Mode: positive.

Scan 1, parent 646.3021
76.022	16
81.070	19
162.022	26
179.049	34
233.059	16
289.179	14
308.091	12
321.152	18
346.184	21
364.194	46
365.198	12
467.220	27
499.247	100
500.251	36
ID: By mass alone: 81.070 C6H9+. tR 3.6 min.

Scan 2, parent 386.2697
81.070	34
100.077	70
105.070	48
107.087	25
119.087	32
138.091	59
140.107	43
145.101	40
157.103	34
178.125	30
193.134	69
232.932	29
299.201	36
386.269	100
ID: Ion formula probably C24H36NO3+. tR 3.4 min.

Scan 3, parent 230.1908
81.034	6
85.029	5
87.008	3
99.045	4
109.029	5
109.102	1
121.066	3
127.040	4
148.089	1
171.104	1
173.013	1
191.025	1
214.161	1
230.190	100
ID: By mass alone: 109.102 C8H13+. tR 3.6 min.

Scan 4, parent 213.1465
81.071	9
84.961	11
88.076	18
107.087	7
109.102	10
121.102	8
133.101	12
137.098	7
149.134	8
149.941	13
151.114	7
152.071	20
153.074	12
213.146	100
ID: Unknown. tR 3.4 min.

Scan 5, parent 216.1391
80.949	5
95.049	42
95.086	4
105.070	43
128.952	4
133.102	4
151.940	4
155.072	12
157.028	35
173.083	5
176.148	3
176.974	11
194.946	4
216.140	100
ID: Tentatively N-(2-phenylethyl)hexa-2,4-dienamide, CC=CC=CC(=O)NCCc1ccccc1 (C14H17NO, [M+H]+). tR 3.5 min.
Assigned peaks: m/z 95.049 C6H7O+; m/z 95.086 C7H11+; m/z 105.070 C8H9+; m/z 133.102 C10H13+ (C4H5NO lost); m/z 155.072 C11H9N+•; m/z 173.083 C11H11NO+•; m/z 216.140 C14H18NO+ precursor
Candidates for C14H17NO [M+H]+, with the chance of each: N-(2-phenylethyl)hexa-2,4-dienamide, CC=CC=CC(=O)NCCc1ccccc1 (0.51); none of these (0.49)

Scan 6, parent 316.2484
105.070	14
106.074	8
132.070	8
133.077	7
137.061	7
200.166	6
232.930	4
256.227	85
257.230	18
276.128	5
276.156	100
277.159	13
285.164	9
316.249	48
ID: Ion formula probably C17H34NO4+. This ion alone may not settle the call. tR 3.4 min.

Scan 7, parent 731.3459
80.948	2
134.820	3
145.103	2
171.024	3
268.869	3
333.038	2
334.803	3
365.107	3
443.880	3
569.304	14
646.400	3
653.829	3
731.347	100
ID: Ion formula probably C33H56NaO16+. This ion alone may not settle the call. tR 3.6 min.

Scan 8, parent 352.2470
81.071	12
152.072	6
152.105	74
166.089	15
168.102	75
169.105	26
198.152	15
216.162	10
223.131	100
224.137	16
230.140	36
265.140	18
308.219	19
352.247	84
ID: Composition C20H34NO4+; not identified further. A better scan would help confirm this. tR 3.5 min.

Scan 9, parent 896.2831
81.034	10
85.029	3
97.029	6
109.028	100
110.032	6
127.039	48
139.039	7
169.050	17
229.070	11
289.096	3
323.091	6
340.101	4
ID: Ion formula probably C40H50NO22+. A better scan would help confirm this. tR 3.6 min.
Assigned peaks: m/z 81.034 C5H5O+; m/z 97.029 C5H5O2+; m/z 109.028 C6H5O2+; m/z 127.039 C6H7O3+; m/z 139.039 C7H7O3+; m/z 169.050 C8H9O4+; m/z 229.070 C10H13O6+; m/z 323.091 C19H15O5+

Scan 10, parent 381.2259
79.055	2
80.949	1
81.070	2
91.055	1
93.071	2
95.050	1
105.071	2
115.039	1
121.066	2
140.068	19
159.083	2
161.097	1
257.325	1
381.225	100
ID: Ion formula probably C21H33O6+. A better scan would help confirm this. tR 3.6 min.

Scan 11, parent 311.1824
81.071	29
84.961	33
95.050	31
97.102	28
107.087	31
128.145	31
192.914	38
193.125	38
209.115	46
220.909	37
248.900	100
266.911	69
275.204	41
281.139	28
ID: By mass alone: 95.050 C6H7O+, 81.071 C6H9+. tR 3.5 min.

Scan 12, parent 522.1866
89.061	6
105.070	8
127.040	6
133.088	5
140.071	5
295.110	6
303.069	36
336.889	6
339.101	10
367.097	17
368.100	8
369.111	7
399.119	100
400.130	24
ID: By mass alone: 140.071 C7H10NO2+, 105.070 C8H9+. tR 3.5 min.

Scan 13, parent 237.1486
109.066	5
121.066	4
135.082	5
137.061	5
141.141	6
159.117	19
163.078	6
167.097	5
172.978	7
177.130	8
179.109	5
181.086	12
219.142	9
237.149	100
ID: Composition C14H21O3+; not identified further. A better scan would help confirm this. tR 3.5 min.

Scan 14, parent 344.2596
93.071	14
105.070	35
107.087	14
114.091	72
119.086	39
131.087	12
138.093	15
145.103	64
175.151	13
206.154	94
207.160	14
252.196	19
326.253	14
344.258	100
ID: Ion formula probably C22H34NO2+. tR 3.4 min.
Assigned peaks: m/z 93.071 C7H9+; m/z 105.070 C8H9+; m/z 114.091 C6H12NO+; m/z 119.086 C9H11+; m/z 206.154 C13H20NO+; m/z 252.196 C15H26NO2+ (C7H8 lost); m/z 344.258 C22H34NO2+ precursor

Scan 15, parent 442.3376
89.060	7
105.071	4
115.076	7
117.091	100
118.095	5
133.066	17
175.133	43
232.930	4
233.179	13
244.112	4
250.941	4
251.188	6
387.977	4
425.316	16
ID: Likely PPG (7), CC(O)COC(C)COC(C)COC(C)COC(C)COC(C)COC(C)CO (C21H44O8, [M+NH4]+). Class: Organooxygen compounds. tR 3.5 min.
Assigned peaks: m/z 89.060 C4H9O2+ (*COC(C)CO); m/z 105.071 C8H9+; m/z 115.076 C6H11O2+; m/z 117.091 C6H13O2+; m/z 175.133 C9H19O3+; m/z 233.179 C15H23NO+•
Candidates for C21H44O8 [M+NH4]+, with the chance of each: PPG (7), CC(O)COC(C)COC(C)COC(C)COC(C)COC(C)COC(C)CO (0.73); CC(O)COCC(C)OCC(C)OCC(C)OCC(C)OCC(C)OCC(C)O (0.04); none of these (0.23)

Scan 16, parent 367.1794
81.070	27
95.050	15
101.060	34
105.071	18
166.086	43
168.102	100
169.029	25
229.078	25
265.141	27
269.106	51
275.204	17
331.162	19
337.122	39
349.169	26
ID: Precursor loses H2O to 349.169. By mass alone: 81.070 C6H9+. tR 3.6 min.

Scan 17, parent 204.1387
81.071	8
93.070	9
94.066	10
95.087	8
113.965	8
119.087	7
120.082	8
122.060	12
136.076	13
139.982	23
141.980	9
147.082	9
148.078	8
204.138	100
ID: Ion formula probably C13H18NO+. This ion alone may not settle the call. tR 3.5 min.

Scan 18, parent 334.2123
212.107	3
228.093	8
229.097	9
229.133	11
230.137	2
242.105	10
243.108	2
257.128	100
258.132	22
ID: Ion formula probably C18H28N3O3+. tR 3.6 min.
Assigned peaks: m/z 229.133 C14H17N2O+; m/z 257.128 C15H17N2O2+ (C3H11NO lost)

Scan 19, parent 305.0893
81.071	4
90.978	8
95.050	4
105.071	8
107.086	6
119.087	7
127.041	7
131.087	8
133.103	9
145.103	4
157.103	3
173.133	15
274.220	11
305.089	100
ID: Ion formula probably C16H14N2NaO3+. A better scan would help confirm this. tR 3.6 min.

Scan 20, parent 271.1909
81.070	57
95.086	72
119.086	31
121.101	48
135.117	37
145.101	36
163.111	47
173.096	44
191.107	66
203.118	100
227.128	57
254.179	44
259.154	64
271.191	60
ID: Composition C15H27O4+; not identified further. A better scan would help confirm this. tR 3.5 min.

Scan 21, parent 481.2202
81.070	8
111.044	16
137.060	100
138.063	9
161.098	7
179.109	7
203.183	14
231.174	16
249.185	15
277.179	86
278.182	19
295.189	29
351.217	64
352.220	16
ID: By mass alone: 81.070 C6H9+. tR 3.6 min.

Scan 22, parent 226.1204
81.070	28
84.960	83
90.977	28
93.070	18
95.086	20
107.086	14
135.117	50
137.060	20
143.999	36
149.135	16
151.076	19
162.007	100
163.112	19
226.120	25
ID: By mass alone: 163.112 C11H15O+, 135.117 C10H15+, 107.086 C8H11+, 95.086 C7H11+, 93.070 C7H9+, 81.070 C6H9+. tR 3.4 min.

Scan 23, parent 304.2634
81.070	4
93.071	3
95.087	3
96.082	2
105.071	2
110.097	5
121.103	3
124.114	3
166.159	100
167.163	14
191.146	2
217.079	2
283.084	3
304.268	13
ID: Ion formula probably C20H34NO+. A better scan would help confirm this. tR 3.5 min.
Assigned peaks: m/z 110.097 C7H12N+; m/z 166.159 C11H20N+

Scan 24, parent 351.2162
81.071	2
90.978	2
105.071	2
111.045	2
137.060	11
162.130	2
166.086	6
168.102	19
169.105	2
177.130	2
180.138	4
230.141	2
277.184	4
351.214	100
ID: By mass alone: 105.071 C8H9+, 81.071 C6H9+. tR 3.5 min.

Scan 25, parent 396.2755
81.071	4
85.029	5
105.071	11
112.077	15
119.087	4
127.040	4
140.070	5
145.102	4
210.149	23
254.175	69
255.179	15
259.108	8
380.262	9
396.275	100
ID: Ion formula probably C22H38NO5+. tR 3.5 min.
Assigned peaks: m/z 81.071 C6H9+; m/z 85.029 C4H5O2+; m/z 105.071 C8H9+; m/z 127.040 C6H7O3+; m/z 140.070 C7H10NO2+; m/z 210.149 C12H20NO2+; m/z 254.175 C14H24NO3+; m/z 396.275 C22H38NO5+ precursor
Candidates for C22H34O5 [M+NH4]+, with the chance of each: Pleuromutilin, C=CC1(C)CC(OC(=O)CO)C2(C)C(C)CCC3(CCC(=O)C32)C(C)C1O (0.10); none of these (0.90)

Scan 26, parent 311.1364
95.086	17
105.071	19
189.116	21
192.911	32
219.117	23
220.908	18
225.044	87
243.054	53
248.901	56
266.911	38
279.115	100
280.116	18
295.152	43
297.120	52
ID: Ion formula probably C16H20N2NaO3+. This ion alone may not settle the call. Some main peaks are unassigned, so the spectrum may be mixed. tR 3.6 min.

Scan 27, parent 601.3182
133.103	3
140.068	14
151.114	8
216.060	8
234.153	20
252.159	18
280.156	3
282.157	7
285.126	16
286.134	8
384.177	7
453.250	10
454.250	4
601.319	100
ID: Unknown. tR 3.5 min.

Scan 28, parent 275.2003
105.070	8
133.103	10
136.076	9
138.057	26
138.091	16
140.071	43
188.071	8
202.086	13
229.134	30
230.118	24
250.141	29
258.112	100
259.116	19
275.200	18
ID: Composition C18H27O2+; not identified further. A better scan would help confirm this. Some main peaks are unassigned, so the spectrum may be mixed. tR 3.6 min.

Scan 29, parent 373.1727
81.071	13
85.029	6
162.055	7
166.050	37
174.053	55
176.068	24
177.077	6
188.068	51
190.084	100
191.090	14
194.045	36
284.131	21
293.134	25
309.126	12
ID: By mass alone: 85.029 C4H5O2+, 81.071 C6H9+. tR 3.5 min.

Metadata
Source: Zea mays
Acquired on: Q-Exactive
Preparation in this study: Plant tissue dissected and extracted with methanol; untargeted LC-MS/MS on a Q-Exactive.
This injection: extract: methanol; material: corn plant tissue; treatment: untreated control
Dataset: Corn-Bacillus Interaction V
Keywords: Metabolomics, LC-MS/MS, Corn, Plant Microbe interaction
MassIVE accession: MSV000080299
